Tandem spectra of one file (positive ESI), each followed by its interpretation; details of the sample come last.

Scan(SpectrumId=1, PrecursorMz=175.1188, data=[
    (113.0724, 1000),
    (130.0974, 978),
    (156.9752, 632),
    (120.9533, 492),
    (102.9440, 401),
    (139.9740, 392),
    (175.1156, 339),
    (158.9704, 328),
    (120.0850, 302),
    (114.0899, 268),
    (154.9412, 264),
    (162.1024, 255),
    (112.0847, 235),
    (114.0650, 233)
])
Ion formula probably C6H15N4O2+. This scan alone may not settle the call. Eluted at 16 s.

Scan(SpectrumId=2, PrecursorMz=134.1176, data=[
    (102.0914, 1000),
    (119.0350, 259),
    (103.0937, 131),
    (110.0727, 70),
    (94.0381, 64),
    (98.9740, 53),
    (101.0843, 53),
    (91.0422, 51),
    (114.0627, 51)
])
Likely formula C6H15NO2 ([M+H]+, ion C6H16NO2+). Eluted at 16 s.
Candidates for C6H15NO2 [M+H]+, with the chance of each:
2-methoxy-N-(2-methoxyethyl)ethanamine, COCCNCCOC 6%
2,2-dimethoxy-N,N-dimethylethanamine, COC(CN(C)C)OC 6%
something else 88%
Annotated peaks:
102.0914: C5H12NO+ (CH4O lost)

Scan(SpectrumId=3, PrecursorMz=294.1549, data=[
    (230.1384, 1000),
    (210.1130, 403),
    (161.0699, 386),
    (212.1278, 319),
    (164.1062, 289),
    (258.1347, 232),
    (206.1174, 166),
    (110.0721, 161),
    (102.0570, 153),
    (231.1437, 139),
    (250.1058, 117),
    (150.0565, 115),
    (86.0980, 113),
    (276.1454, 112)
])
Likely formula C12H23NO7 ([M+H]+, ion C12H24NO7+). Eluted at 24 s.
Candidates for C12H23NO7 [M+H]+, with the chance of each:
CC(C)(C)C(N)C(=O)OCC(=O)C(O)C(O)C(O)CO 37%
something else 63%
Annotated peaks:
164.1062: C10H14NO+ (C2H10O6 lost)
210.1130: C11H16NO3+ (CH8O4 lost)
212.1278: C11H18NO3+ (CH6O4 lost)
230.1384: C11H20NO4+ (CH2O2 + H2O lost)

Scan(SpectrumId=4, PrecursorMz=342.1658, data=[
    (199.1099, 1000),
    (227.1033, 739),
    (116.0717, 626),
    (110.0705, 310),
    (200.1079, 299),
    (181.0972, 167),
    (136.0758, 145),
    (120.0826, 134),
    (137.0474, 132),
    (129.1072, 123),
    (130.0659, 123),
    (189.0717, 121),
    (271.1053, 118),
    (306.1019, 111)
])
Ion formula probably C15H24N3O6+. Eluted at 25 s.
Candidates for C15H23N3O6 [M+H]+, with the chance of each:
Pro-Glu-Pro, O=C(O)CCC(NC(=O)C1CCCN1)C(=O)N1CCCC1C(=O)O 21%
something else 79%
Annotated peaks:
110.0705: C5H8N3+
130.0659: C9H8N+
136.0758: C8H10NO+
137.0474: C7H7NO2+•
181.0972: C9H13N2O2+ (C6H11NO4 lost)
199.1099: C12H13N3+•
200.1079: C13H14NO+ (C2H10N2O5 lost)
227.1033: C10H15N2O4+ (C5H9NO2 lost)
271.1053: C12H17NO6+•

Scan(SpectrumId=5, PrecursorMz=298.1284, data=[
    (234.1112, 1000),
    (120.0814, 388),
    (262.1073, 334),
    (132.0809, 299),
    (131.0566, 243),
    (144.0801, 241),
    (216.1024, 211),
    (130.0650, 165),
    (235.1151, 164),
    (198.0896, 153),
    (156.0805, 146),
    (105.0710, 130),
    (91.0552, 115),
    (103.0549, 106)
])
Likely formula C14H19NO6 ([M+H]+, ion C14H20NO6+). Class: Carboxylic acids and derivatives. Eluted at 31 s.
Candidates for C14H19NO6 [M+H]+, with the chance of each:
O=C(O)C(Cc1ccccc1)NCC1(O)OCC(O)C1O 28%
O=CC(NC(Cc1ccccc1)C(=O)O)C(O)C(O)CO (in silico) 5%
O=C(O)C(Cc1ccccc1)N=CC(O)C(O)C(O)CO (in silico) 3%
something else 64%
Annotated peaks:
103.0549: C8H7+ (C6H13NO6 lost)
120.0814: C8H10N+ (C6H10O6 lost)
130.0650: C9H8N+ (C5H12O6 lost)
132.0809: C9H10N+ (C5H10O6 lost)
144.0801: C10H10N+ (C4H10O6 lost)
156.0805: C11H10N+ (C3H10O6 lost)
198.0896: C10H14O4+•
216.1024: C13H14NO2+ (CH6O4 lost)
262.1073: C14H16NO4+ (2 H2O lost)

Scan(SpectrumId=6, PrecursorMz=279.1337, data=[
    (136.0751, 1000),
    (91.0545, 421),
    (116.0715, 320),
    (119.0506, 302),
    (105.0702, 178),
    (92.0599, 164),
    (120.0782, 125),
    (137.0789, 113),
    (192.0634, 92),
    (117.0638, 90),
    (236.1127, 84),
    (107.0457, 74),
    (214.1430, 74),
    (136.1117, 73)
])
Likely formula C14H18N2O4 ([M+H]+, ion C14H19N2O4+). Class: Carboxylic acids and derivatives. Eluted at 35 s.
Annotated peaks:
91.0545: C7H7+ (C7H12N2O4 lost)
105.0702: C8H9+ (C6H10N2O4 lost)
107.0457: C2H7N2O3+ (C12H12O lost)
116.0715: C5H10NO2+ (C9H9NO2 lost)
136.0751: C8H10NO+ (C6H9NO3 lost)
136.1117: C9H14N+ (C5H5NO4 lost)

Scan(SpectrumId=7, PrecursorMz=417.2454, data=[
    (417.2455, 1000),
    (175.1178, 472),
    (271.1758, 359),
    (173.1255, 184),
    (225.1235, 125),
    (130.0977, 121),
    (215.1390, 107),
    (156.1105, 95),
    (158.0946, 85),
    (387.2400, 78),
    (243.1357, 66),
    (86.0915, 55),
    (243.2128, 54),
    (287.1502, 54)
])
Ion formula probably C17H33N6O6+. Eluted at 43 s.
Candidates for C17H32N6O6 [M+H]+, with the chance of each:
CC(C)CC(NC(=O)CCC(N)C(=O)O)C(=O)NC(CCCN=C(N)N)C(=O)O 21%
glutamylisoleucylarginine, CCC(C)C(NC(=O)C(N)CCC(=O)O)C(=O)NC(CCCN=C(N)N)C(=O)O 12%
glutamylleucylarginine, CC(C)CC(NC(=O)C(N)CCC(=O)O)C(=O)NC(CCCN=C(N)N)C(=O)O 4%
something else 63%
Annotated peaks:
130.0977: C5H12N3O+
215.1390: C10H19N2O3+
225.1235: C11H17N2O3+ (C6H16N4O3 lost)
243.1357: C14H17N3O+•
271.1758: C12H23N4O3+ (C5H10N2O3 lost)
287.1502: C15H19N4O2+ (C2H14N2O4 lost)
417.2455: C17H33N6O6+ (precursor)

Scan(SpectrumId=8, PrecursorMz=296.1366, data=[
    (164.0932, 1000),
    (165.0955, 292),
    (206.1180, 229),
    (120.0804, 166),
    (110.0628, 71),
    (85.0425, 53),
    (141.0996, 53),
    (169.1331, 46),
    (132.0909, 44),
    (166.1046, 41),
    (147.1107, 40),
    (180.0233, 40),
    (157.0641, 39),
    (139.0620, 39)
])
By mass alone: 164.0932 C7H10N5+, 120.0804 C8H10N+. Often a marker: 120.0804 (phenylalanine immonium); isomers are possible. No confident formula. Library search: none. Eluted at 56 s.

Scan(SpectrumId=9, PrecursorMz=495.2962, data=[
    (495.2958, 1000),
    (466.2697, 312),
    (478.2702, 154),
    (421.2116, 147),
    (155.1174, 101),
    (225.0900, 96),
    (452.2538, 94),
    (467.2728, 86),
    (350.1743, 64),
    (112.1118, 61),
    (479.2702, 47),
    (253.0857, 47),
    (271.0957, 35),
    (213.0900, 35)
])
Likely formula C28H38N4O4 ([M+H]+, ion C28H39N4O4+). Eluted at 164 s.
Candidates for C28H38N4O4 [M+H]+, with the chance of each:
O=C1CC2NCCCNCCCCN(CCCN1)C(=O)CCc1ccc(O)c(c1)Oc1ccc2cc1 (in silico) 17%
something else 83%
Annotated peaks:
112.1118: C7H14N+
155.1174: C8H15N2O+
225.0900: C13H11N3O+•
253.0857: C16H13O3+
271.0957: C16H15O4+
350.1743: C22H24NO3+ (C6H15N3O lost)
421.2116: C25H29N2O4+ (C3H10N2 lost)
452.2538: C26H34N3O4+ (C2H5N lost)
466.2697: C27H36N3O4+ (CH3N lost)
478.2702: C28H36N3O4+ (NH3 lost)
495.2958: C28H39N4O4+ (precursor)

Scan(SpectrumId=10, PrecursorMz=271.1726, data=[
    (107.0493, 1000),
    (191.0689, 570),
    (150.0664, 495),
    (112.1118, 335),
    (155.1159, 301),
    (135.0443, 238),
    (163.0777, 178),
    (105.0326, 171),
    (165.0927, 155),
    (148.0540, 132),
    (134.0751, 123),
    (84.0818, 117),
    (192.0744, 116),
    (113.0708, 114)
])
By mass alone: 112.1118 C7H14N+. No confident formula. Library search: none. Eluted at 173 s.

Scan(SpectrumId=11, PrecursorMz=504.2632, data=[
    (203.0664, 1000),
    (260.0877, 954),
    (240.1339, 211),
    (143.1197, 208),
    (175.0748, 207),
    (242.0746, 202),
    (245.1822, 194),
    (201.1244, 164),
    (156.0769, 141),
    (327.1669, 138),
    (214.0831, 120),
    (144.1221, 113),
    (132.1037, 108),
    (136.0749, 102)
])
By mass alone: 156.0769 C6H10N3O2+. No confident formula. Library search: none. Eluted at 183 s.

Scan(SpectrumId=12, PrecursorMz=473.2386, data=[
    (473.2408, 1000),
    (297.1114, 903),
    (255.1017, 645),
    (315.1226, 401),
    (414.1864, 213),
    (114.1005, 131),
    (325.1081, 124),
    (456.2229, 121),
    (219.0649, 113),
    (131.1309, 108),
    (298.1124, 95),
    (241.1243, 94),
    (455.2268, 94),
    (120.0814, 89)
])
Ion formula probably C24H33N4O6+. The call may need more than this one scan. Eluted at 202 s.
Candidates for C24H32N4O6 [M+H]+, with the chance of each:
CC(C)C(NC(=O)C1CCCN1C(=O)C(Cc1ccccc1)NC(=O)C1CCC(=O)N1)C(=O)O (in silico) 12%
something else 88%
Annotated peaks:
120.0814: C8H10N+
219.0649: C12H11O4+
255.1017: C16H15O3+
297.1114: C18H17O4+ (C6H16N4O2 lost)
315.1226: C18H19O5+ (C6H14N4O lost)
325.1081: C19H17O5+ (C5H16N4O lost)
473.2408: C24H33N4O6+ (precursor)

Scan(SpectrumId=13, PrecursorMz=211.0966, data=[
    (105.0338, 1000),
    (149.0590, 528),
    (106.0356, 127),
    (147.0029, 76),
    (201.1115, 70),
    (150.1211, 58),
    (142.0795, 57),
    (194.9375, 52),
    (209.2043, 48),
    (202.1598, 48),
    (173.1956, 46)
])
[M+H]+ of C11H14O4, probably 2-(2-Hydroxyethoxy)ethyl benzoate, O=C(OCCOCCO)c1ccccc1. Class: Benzene and substituted derivatives. This scan alone may not settle the call. Eluted at 219 s.
Candidates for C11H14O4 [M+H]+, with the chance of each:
2-(2-Hydroxyethoxy)ethyl benzoate, O=C(OCCOCCO)c1ccccc1 71%
something else 29%
Annotated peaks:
105.0338: C7H5O+ benzoyl
149.0590: C9H9O2+ (piece *CCOC(=O)c1ccccc1)

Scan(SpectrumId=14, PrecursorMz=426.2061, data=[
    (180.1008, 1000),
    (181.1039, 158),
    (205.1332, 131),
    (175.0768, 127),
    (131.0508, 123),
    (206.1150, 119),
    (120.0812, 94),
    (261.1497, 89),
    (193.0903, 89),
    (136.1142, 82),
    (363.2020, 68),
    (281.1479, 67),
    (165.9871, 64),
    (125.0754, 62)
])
By mass alone: 120.0812 C8H10N+. No confident formula. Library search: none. Eluted at 220 s.

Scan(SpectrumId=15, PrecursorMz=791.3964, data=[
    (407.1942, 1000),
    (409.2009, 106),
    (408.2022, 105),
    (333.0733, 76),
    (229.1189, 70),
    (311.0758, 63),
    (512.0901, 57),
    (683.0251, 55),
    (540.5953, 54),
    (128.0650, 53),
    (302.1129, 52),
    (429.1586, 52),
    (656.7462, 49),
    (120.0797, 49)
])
Likely formula C22H28N2O4 ([2M+Na]+, ion C44H56N4NaO8+). Another ion of the same compound would help confirm this. Eluted at 229 s.
Annotated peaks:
229.1189: C10H17N2O4+
302.1129: C15H16N3O4+
408.2022: C21H30NO7+

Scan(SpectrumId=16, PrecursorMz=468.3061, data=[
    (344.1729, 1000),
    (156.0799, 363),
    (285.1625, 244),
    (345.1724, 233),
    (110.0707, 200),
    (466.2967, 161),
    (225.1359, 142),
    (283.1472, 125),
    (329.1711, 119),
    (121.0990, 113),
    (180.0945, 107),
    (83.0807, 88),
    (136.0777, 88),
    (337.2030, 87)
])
Ion formula probably C24H42N3O6+. This scan alone may not settle the call. Much of the strong signal is not assigned to this ion. Eluted at 233 s.

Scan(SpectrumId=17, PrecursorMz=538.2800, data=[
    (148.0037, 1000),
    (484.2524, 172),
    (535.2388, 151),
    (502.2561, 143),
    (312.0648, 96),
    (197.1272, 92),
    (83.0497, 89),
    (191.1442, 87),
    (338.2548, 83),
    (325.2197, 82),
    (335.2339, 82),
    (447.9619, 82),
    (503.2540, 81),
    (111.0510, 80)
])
Likely formula C26H45NO7S ([M+Na]+, ion C26H45NNaO7S+). Class: Steroids and steroid derivatives. Eluted at 246 s.
Annotated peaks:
83.0497: C5H7O+
325.2197: C19H33O2S+
338.2548: C16H36NO6+

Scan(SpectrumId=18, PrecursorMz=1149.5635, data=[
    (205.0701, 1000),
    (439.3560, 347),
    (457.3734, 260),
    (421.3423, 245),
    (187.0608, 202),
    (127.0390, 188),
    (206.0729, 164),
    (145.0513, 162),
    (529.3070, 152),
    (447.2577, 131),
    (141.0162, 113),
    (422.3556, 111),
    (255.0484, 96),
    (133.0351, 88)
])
Likely formula C55H88O25 ([M+H]+, ion C55H89O25+). This scan alone may not settle the call. Eluted at 253 s.
Annotated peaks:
127.0390: C6H7O3+
187.0608: C8H11O5+
205.0701: C8H13O6+
422.3556: C30H46O+•
439.3560: C30H47O2+
447.2577: C22H39O9+

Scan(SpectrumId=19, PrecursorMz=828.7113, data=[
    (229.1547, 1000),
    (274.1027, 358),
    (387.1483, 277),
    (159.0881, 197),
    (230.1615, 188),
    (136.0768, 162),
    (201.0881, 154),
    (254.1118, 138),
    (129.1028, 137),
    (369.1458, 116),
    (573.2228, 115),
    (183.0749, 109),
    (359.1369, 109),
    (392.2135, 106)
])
By mass alone: 129.1028 C6H13N2O+. No confident formula. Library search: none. Eluted at 255 s.

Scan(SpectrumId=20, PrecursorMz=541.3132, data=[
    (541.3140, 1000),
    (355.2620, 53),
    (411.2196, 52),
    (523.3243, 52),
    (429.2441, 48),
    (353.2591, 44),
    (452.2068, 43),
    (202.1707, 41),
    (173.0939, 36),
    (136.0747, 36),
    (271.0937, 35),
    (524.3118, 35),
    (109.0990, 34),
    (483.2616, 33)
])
The ion is C30H46NaO7+. Another ion of the same compound would help confirm this. Eluted at 285 s.

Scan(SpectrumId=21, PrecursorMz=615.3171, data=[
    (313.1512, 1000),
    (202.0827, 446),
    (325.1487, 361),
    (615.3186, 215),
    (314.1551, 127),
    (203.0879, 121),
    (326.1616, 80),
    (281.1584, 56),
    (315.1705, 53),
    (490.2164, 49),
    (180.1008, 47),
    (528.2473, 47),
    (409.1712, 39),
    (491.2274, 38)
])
[M+Na]+ of C33H44N4O6; best candidate, uncertain: Urobilinogen, CCC1=C(C)C(Cc2[nH]c(Cc3[nH]c(CC4NC(=O)C(C)=C4CC)c(C)c3CCC(=O)O)c(CCC(=O)O)c2C)NC1=O. Class: Tetrapyrroles and derivatives. Eluted at 320 s.
Candidates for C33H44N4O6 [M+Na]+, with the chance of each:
Urobilinogen, CCC1=C(C)C(Cc2[nH]c(Cc3[nH]c(CC4NC(=O)C(C)=C4CC)c(C)c3CCC(=O)O)c(CCC(=O)O)c2C)NC1=O 53%
CCC1=C(C)C(Cc2[nH]c(Cc3[nH]c(CC4NC(=O)C(CC)=C4C)c(C)c3CCC(=O)O)c(CCC(=O)O)c2C)NC1=O 16%
something else 31%
Annotated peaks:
202.0827: C7H12N3O4+
281.1584: C11H22N4NaO3+
315.1705: C18H23N2O3+
325.1487: C12H22N4NaO5+
326.1616: C20H21N3Na+
615.3186: C33H44N4NaO6+ (precursor)

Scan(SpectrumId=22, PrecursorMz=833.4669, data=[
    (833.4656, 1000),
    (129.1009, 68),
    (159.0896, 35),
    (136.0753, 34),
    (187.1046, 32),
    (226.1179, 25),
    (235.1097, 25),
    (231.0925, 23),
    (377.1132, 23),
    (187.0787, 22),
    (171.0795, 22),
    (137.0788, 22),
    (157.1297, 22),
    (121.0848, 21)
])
No confident formula. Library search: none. Eluted at 329 s.

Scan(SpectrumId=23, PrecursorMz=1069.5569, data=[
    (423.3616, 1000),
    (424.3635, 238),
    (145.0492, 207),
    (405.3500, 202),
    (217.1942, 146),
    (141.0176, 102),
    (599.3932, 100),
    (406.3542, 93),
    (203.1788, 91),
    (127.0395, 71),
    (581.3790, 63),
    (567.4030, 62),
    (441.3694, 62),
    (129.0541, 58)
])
[M+H]+ of C54H84O21; probably Soyasaponin bg, CC1=C(O)C(=O)CC(OC2CC(C)(C)CC3C4=CCC5C6(C)CCC(OC7OC(C(=O)O)C(O)C(O)C7OC7OC(CO)C(O)C(O)C7OC7OC(C)C(O)C(O)C7O)C(C)(CO)C6CCC5(C)C4(C)CCC23C)O1 or a near isomer. Eluted at 339 s.
Candidates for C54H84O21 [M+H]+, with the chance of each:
Soyasaponin bg, CC1=C(O)C(=O)CC(OC2CC(C)(C)CC3C4=CCC5C6(C)CCC(OC7OC(C(=O)O)C(O)C(O)C7OC7OC(CO)C(O)C(O)C7OC7OC(C)C(O)C(O)C7O)C(C)(CO)C6CCC5(C)C4(C)CCC23C)O1 70%
something else 30%
Annotated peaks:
127.0395: C6H7O3+
129.0541: C6H9O3+
141.0176: C6H5O4+
145.0492: C6H9O4+
203.1788: C15H23+
217.1942: C16H25+
405.3500: C30H45+
423.3616: C30H47O+
599.3932: C36H55O7+

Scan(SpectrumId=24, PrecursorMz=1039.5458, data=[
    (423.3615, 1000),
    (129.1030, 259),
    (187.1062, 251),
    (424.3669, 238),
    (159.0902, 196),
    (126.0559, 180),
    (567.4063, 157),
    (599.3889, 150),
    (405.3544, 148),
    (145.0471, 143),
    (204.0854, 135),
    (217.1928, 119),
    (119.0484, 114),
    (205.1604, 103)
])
No confident formula. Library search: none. Eluted at 346 s.

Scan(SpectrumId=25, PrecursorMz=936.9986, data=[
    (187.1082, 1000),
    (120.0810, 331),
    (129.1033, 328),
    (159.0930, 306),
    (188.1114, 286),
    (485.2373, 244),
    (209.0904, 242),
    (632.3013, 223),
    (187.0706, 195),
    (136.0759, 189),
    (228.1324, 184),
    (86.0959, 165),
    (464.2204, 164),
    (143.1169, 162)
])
By mass alone: 136.0759 C8H10NO+, 120.0810 C8H10N+, 86.0959 C5H12N+. Often a marker: 136.0759 (tyrosine immonium), 120.0810 (phenylalanine immonium), 86.0959 (leucine or isoleucine immonium); isomers are possible. No confident formula. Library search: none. Eluted at 353 s.

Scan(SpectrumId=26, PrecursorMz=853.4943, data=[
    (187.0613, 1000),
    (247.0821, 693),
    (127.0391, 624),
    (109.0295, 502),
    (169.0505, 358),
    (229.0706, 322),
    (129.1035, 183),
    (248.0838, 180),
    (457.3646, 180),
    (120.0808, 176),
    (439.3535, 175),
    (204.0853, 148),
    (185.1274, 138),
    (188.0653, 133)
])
By mass alone: 127.0391 C6H7O3+, 120.0808 C8H10N+. Often a marker: 120.0808 (phenylalanine immonium); isomers are possible. No confident formula. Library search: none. Eluted at 353 s.

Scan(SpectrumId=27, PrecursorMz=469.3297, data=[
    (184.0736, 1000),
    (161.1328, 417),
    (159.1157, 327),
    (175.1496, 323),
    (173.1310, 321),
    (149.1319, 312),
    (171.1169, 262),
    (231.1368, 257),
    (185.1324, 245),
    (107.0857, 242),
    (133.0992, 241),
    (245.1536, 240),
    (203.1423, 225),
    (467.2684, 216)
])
By mass alone: 171.1169 C13H15+, 161.1328 C12H17+, 149.1319 C11H17+, 107.0857 C8H11+. No confident formula. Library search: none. Eluted at 356 s.

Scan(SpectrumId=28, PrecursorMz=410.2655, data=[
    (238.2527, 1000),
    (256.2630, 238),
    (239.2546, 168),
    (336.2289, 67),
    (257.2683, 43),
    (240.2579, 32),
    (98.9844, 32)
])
Probably LPE O-14:1, C19H40NO6P, as [M+H]+. Eluted at 361 s.
Annotated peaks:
238.2527: C16H32N+ (C3H9O6P lost)
256.2630: C16H34NO+ (C3H7O5P lost)
336.2289: C16H35NO4P+ (C3H6O2 lost)

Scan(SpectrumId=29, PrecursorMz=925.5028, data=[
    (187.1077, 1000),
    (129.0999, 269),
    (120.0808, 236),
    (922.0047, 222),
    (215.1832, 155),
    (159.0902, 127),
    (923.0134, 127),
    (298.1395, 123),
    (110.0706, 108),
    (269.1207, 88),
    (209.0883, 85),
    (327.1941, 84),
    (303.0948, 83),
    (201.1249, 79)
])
By mass alone: 120.0808 C8H10N+, 110.0706 C5H8N3+. Often a marker: 120.0808 (phenylalanine immonium); isomers are possible. No confident formula. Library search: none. Eluted at 361 s.

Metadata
Organism: Mus musculus
Acquired on: impact
This injection: material: caecum tissue; extract: methanol-water (1:1); health: healthy; method: C18 RP-UHPLC, Bruker Maxis Impact, positive ESI
Data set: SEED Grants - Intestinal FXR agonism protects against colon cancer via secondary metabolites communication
